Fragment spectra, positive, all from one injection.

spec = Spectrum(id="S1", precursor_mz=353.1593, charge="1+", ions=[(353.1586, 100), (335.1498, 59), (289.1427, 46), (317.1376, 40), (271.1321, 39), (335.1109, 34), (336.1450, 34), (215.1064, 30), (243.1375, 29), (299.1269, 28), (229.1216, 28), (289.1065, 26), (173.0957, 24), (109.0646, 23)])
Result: C18H25O7+; most likely C18H24O7 as [M+H]+. No structure assigned. Retention 262 s.
Annotated peaks: 109.0646 = C7H9O+; 173.0957 = C12H13O+ (loss of C6H12O6); 215.1064 = C14H15O2+ (loss of C4H10O5); 229.1216 = C15H17O2+ (loss of C3H8O5); 243.1375 = C16H19O2+ (loss of C2H6O5); 271.1321 = C17H19O3+ (loss of CH6O4); 289.1065 = C16H17O5+ (loss of C2H8O2); 289.1427 = C17H21O4+ (loss of CH2O2 + H2O); 299.1269 = C18H19O4+ (loss of 3 H2O); 317.1376 = C18H21O5+ (loss of 2 H2O); 353.1586 = precursor

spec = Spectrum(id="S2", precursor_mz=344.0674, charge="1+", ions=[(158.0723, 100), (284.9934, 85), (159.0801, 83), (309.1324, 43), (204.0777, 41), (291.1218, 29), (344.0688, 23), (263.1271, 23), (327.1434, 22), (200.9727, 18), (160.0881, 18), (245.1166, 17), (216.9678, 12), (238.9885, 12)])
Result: Probably not a sample metabolite as such: calcium adduct ion, CaC9H22NO8S+. Retention 265 s.

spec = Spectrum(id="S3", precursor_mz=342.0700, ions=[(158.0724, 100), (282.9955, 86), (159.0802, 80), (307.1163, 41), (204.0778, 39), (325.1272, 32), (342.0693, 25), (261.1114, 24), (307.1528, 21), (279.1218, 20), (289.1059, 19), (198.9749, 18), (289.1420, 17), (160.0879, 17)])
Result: Probably not a sample metabolite as such: calcium adduct ion, CaC9H20NO10+. Retention 265 s.

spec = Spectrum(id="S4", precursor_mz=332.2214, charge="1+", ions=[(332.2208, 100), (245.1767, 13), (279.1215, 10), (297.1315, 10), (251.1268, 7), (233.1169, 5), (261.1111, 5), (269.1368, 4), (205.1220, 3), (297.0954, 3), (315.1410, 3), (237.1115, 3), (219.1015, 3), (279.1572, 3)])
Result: Best ion formula, uncertain: C20H30NO3+. Retention 267 s.
Annotated peaks: 205.1220 = C13H17O2+ (loss of C7H13NO); 219.1015 = C13H15O3+ (loss of C7H15N); 233.1169 = C14H17O3+ (loss of C6H13N); 245.1767 = C16H23NO+•; 332.2208 = precursor

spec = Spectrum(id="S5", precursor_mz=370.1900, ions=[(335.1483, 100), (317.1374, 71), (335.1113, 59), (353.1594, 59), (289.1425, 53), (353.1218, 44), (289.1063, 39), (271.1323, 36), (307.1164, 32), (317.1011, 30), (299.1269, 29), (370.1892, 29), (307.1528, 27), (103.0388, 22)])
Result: Probably not a sample metabolite as such: calcium adduct ion, CaC17H32NO5+. Retention 268 s.

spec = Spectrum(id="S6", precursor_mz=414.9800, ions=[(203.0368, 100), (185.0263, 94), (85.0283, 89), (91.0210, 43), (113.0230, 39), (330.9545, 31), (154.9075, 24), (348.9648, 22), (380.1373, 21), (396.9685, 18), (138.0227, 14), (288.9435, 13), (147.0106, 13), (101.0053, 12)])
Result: Mass differences fit H2O to 396.9685. Low-mass fragments fit 113.0230 C5H5O3+, 85.0283 C4H5O2+. Retention 270 s.

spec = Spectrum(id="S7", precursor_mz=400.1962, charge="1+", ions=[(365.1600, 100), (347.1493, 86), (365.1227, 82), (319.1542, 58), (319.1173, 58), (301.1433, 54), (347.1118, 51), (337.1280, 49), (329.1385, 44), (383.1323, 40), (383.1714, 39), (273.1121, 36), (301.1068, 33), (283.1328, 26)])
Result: C19H30NO8+; most likely C19H26O8 as [M+NH4]+. No structure assigned. Retention 273 s.
Annotated peaks: 273.1121 = C16H17O4+ (loss of C3H13NO4); 283.1328 = C18H19O3+ (loss of CH11NO5); 301.1068 = C17H17O5+ (loss of C2H13NO3); 301.1433 = C18H21O4+ (loss of CH9NO4); 319.1173 = C17H19O6+ (loss of C2H11NO2); 319.1542 = C18H23O5+ (loss of CH7NO3); 329.1385 = C19H21O5+ (loss of H9NO3); 337.1280 = C17H21O7+ (loss of C2H9NO); 347.1493 = C19H23O6+ (loss of 2 H2O + NH3)

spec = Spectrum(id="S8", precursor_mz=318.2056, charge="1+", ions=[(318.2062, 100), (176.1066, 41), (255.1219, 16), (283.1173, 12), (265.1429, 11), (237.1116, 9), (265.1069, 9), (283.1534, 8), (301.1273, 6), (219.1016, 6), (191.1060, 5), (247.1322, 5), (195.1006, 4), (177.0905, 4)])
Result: Best ion formula, uncertain: C19H28NO3+. Retention 276 s.

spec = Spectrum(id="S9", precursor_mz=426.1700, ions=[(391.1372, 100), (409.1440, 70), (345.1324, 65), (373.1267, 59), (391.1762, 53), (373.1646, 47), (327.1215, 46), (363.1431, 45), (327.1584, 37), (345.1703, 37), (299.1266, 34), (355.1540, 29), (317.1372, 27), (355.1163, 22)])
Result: Mass differences fit NH3 to 409.1440. Retention 285 s.

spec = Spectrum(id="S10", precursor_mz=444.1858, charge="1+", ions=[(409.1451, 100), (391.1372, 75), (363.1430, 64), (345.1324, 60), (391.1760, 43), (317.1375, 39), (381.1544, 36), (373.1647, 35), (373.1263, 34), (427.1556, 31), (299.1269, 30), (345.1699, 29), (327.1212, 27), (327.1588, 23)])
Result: C20H30NO10+; most likely C20H26O10 as [M+NH4]+. No structure assigned. Retention 286 s.
Annotated peaks: 299.1269 = C18H19O4+ (loss of C2H11NO6); 317.1375 = C18H21O5+ (loss of C2H9NO5); 327.1212 = C19H19O5+ (loss of CH11NO5); 345.1324 = C19H21O6+ (loss of CH9NO4); 363.1430 = C19H23O7+ (loss of CH7NO3); 373.1263 = C20H21O7+ (loss of H9NO3); 381.1544 = C19H25O8+ (loss of CH5NO2); 391.1372 = C20H23O8+ (loss of 2 H2O + NH3)

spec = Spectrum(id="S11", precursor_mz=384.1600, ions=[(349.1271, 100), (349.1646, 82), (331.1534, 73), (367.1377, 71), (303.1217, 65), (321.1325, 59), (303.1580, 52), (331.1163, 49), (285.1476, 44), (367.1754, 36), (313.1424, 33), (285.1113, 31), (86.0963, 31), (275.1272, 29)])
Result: Probably not a sample metabolite as such: calcium adduct ion, CaC13H32N2O6S+. Retention 290 s.

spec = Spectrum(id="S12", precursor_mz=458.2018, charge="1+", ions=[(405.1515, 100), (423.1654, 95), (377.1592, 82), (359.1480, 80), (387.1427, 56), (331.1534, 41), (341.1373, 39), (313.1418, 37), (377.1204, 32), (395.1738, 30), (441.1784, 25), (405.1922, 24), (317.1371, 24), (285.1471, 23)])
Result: Composition C21H32NO10+; not identified further. Retention 290 s.
Annotated peaks: 285.1471 = C18H21O3+ (loss of C3H11NO7); 313.1418 = C19H21O4+ (loss of C2H11NO6); 317.1371 = C18H21O5+ (loss of C3H11NO5); 331.1534 = C19H23O5+ (loss of C2H9NO5); 341.1373 = C20H21O5+ (loss of CH11NO5); 359.1480 = C20H23O6+ (loss of CH9NO4); 377.1592 = C20H25O7+ (loss of CH7NO3); 387.1427 = C21H23O7+ (loss of H9NO3); 423.1654 = C21H27O9+ (loss of H2O + NH3)

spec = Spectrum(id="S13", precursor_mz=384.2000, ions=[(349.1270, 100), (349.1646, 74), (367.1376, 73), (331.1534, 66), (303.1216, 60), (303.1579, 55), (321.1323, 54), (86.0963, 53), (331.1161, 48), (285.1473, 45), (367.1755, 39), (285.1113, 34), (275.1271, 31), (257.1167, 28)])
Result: Composition C19H30NO7+; not identified further. Retention 292 s.
Annotated peaks: 257.1167 = C16H17O3+ (loss of C3H13NO4); 275.1271 = C16H19O4+ (loss of C3H11NO3); 285.1113 = C17H17O4+ (loss of C2H13NO3); 285.1473 = C18H21O3+ (loss of CH9NO4); 303.1216 = C17H19O5+ (loss of C2H11NO2); 303.1579 = C18H23O4+ (loss of CH7NO3); 321.1323 = C17H21O6+ (loss of C2H9NO); 331.1534 = C19H23O5+ (loss of 2 H2O + NH3); 349.1646 = C19H25O6+ (loss of H2O + NH3); 367.1755 = C19H27O7+ (loss of NH3)

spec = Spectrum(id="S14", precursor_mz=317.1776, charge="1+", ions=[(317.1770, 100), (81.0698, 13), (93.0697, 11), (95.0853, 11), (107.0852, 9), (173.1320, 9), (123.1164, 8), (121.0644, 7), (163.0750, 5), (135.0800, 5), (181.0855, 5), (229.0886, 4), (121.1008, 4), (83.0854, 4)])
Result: Tentative formulas, best first: C16H29O4S+, score 0.63. The first would be C16H28O4S as [M+H]+. Under C16H29O4S+: peaks explained: 229.0886 C11H17O3S+, 181.0855 C10H13O3+, 173.1320 C13H17+, 163.0750 C10H11O2+, 135.0800 C9H11O+, 123.1164 C9H15+, 121.0644 C8H9O+, 107.0852 C8H11+, 95.0853 C7H11+, 93.0697 C7H9+, 83.0854 C6H11+, 81.0698 C6H9+. Retention 293 s.

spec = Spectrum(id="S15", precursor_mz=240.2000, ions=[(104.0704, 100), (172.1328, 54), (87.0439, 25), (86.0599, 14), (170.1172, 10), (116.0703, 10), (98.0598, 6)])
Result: No annotation. Retention 296 s.

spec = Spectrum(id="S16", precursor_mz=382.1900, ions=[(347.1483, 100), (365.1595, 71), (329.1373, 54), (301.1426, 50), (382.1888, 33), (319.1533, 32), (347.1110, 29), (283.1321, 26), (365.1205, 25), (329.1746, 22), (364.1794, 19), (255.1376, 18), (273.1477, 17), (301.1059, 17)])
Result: Reads as metal adduct ion. Retention 296 s.

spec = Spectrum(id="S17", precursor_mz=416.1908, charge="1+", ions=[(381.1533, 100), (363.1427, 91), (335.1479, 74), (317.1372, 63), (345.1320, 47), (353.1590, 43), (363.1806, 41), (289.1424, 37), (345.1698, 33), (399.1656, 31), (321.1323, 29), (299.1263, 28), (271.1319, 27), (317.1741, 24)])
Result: C19H30NO9+; most likely C19H26O9 as [M+NH4]+. No structure assigned. Retention 298 s.
Annotated peaks: 271.1319 = C17H19O3+ (loss of C2H11NO6); 289.1424 = C17H21O4+ (loss of C2H9NO5); 299.1263 = C18H19O4+ (loss of CH11NO5); 317.1372 = C18H21O5+ (loss of CH9NO4); 321.1323 = C17H21O6+ (loss of C2H9NO3); 335.1479 = C18H23O6+ (loss of CH7NO3); 345.1320 = C19H21O6+ (loss of H9NO3); 353.1590 = C18H25O7+ (loss of CH5NO2); 363.1427 = C19H23O7+ (loss of 2 H2O + NH3); 381.1533 = C19H25O8+ (loss of H2O + NH3)

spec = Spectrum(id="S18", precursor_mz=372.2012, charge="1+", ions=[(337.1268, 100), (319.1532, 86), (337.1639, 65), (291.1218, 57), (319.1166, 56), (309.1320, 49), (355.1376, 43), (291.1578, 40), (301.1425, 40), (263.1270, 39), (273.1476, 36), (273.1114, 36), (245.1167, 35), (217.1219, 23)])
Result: C18H30NO7+; most likely C18H26O7 as [M+NH4]+. No structure assigned. Retention 298 s.
Annotated peaks: 245.1167 = C15H17O3+ (loss of C3H13NO4); 263.1270 = C15H19O4+ (loss of C3H11NO3); 273.1114 = C16H17O4+ (loss of C2H13NO3); 273.1476 = C17H21O3+ (loss of CH9NO4); 291.1218 = C16H19O5+ (loss of C2H11NO2); 291.1578 = C17H23O4+ (loss of CH7NO3); 301.1425 = C18H21O4+ (loss of H9NO3); 309.1320 = C16H21O6+ (loss of C2H9NO); 319.1532 = C18H23O5+ (loss of 2 H2O + NH3); 337.1639 = C18H25O6+ (loss of H2O + NH3)

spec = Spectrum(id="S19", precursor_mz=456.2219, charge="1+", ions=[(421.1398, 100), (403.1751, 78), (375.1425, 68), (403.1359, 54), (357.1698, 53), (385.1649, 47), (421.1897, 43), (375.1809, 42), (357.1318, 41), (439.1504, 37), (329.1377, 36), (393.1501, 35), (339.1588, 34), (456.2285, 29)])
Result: Composition C22H34NO9+; not identified further. Retention 302 s.
Annotated peaks: 329.1377 = C19H21O5+ (loss of C3H13NO4); 339.1588 = C21H23O4+ (loss of CH11NO5); 357.1318 = C20H21O6+ (loss of C2H13NO3); 357.1698 = C21H25O5+ (loss of CH9NO4); 375.1425 = C20H23O7+ (loss of C2H11NO2); 385.1649 = C22H25O6+ (loss of H9NO3); 403.1751 = C22H27O7+ (loss of 2 H2O + NH3)

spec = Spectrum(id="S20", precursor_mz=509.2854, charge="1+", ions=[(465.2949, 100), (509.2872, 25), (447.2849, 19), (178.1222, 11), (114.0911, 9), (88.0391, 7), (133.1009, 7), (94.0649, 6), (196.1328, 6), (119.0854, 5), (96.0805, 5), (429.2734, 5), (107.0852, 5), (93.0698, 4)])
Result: Best ion formula, uncertain: C26H41N2O8+. Retention 309 s.
Annotated peaks: 88.0391 = C3H6NO2+; 93.0698 = C7H9+; 94.0649 = C6H8N+; 96.0805 = C6H10N+; 107.0852 = C8H11+; 114.0911 = C6H12NO+; 119.0854 = C9H11+; 178.1222 = C11H16NO+; 196.1328 = C11H18NO2+; 429.2734 = C25H37N2O4+ (loss of CH4O4); 447.2849 = C25H39N2O5+ (loss of CH2O3); 465.2949 = C25H41N2O6+ (loss of CO2); 509.2872 = precursor

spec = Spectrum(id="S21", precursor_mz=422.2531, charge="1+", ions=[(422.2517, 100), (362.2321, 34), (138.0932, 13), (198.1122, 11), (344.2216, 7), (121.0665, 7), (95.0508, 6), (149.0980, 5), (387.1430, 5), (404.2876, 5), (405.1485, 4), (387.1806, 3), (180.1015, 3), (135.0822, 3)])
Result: Mass differences fit C2H4O2 to 362.2321. Retention 310 s.

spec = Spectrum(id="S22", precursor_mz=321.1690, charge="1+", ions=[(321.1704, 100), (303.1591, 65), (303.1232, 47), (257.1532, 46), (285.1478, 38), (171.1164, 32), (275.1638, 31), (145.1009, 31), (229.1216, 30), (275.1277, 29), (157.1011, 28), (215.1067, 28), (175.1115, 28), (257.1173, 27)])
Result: C18H25O5+; most likely C18H24O5 as [M+H]+. No structure assigned. Retention 311 s.
Annotated peaks: 157.1011 = C12H13+ (loss of C6H12O5); 171.1164 = C13H15+ (loss of C5H10O5); 175.1115 = C12H15O+ (loss of C6H10O4); 215.1067 = C14H15O2+ (loss of C4H10O3); 229.1216 = C15H17O2+ (loss of C3H8O3); 257.1173 = C16H17O3+ (loss of C2H8O2); 257.1532 = C17H21O2+ (loss of CH2O2 + H2O); 275.1277 = C16H19O4+ (loss of C2H6O); 275.1638 = C17H23O3+ (loss of CH2O2); 285.1478 = C18H21O3+ (loss of 2 H2O); 303.1591 = C18H23O4+ (loss of H2O); 321.1704 = precursor

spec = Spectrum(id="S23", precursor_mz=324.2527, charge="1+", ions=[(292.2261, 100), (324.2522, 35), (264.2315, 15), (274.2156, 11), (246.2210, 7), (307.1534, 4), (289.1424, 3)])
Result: C19H34NO3+; most likely C19H33NO3 as [M+H]+. No structure assigned. Retention 312 s.
Annotated peaks: 246.2210 = C17H28N+ (loss of C2H6O3); 264.2315 = C17H30NO+ (loss of C2H4O2); 274.2156 = C18H28NO+ (loss of CH6O2); 292.2261 = C18H30NO2+ (loss of CH4O); 324.2522 = precursor

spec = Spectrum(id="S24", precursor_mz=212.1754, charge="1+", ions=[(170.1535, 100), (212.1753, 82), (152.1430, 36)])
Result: C11H22N3O+; most likely C11H21N3O as [M+H]+. No structure assigned. Retention 314 s.
Annotated peaks: 152.1430 = C10H18N+ (loss of CH4N2O); 170.1535 = C10H20NO+ (loss of CH2N2); 212.1753 = precursor

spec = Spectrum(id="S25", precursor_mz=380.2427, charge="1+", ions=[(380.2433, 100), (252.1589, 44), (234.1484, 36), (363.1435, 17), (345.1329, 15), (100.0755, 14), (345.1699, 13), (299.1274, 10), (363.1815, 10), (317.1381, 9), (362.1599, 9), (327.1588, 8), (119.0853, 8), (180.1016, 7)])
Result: C21H34NO5+; most likely C21H33NO5 as [M+H]+. No structure assigned. Retention 314 s.
Annotated peaks: 100.0755 = C5H10NO+; 119.0853 = C9H11+; 180.1016 = C10H14NO2+; 234.1484 = C14H20NO2+ (loss of C7H14O3); 252.1589 = C14H22NO3+ (loss of C7H12O2); 380.2433 = precursor

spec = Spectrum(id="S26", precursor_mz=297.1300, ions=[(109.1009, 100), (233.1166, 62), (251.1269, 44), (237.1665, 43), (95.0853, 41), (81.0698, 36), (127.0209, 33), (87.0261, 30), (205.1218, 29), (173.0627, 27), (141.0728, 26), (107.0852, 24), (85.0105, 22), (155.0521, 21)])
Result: Best ion formula, uncertain: C13H22NaO6+. This spectrum alone may not be enough to confirm it. Retention 316 s.

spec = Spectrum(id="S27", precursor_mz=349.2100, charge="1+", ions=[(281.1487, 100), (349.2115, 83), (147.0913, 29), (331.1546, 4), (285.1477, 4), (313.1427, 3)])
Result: Best ion formula, uncertain: C19H29N2O4+. Retention 318 s.
Annotated peaks: 147.0913 = C9H11N2+; 281.1487 = C14H21N2O4+ (loss of C5H8); 349.2115 = precursor

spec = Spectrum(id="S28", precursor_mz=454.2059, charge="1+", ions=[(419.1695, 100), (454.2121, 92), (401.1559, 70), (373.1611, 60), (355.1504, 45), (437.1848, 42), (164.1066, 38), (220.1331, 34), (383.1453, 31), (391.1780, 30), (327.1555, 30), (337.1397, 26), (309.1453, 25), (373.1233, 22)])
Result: Mass differences fit H2O + NH3 to 419.1695. Low-mass fragments fit 164.1066 C10H14NO+. Retention 319 s.

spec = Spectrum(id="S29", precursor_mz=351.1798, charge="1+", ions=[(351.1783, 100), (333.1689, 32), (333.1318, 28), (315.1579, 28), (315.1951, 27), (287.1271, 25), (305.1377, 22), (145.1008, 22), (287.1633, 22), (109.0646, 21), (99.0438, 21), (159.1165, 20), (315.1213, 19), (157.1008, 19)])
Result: C19H27O6+; most likely C19H26O6 as [M+H]+. No structure assigned. Retention 319 s.
Annotated peaks: 99.0438 = C5H7O2+; 109.0646 = C7H9O+; 157.1008 = C12H13+ (loss of C7H14O6); 159.1165 = C12H15+ (loss of C7H12O6); 287.1271 = C17H19O4+ (loss of C2H8O2); 287.1633 = C18H23O3+ (loss of CH2O2 + H2O); 305.1377 = C17H21O5+ (loss of C2H6O); 315.1579 = C19H23O4+ (loss of 2 H2O); 333.1689 = C19H25O5+ (loss of H2O); 351.1783 = precursor
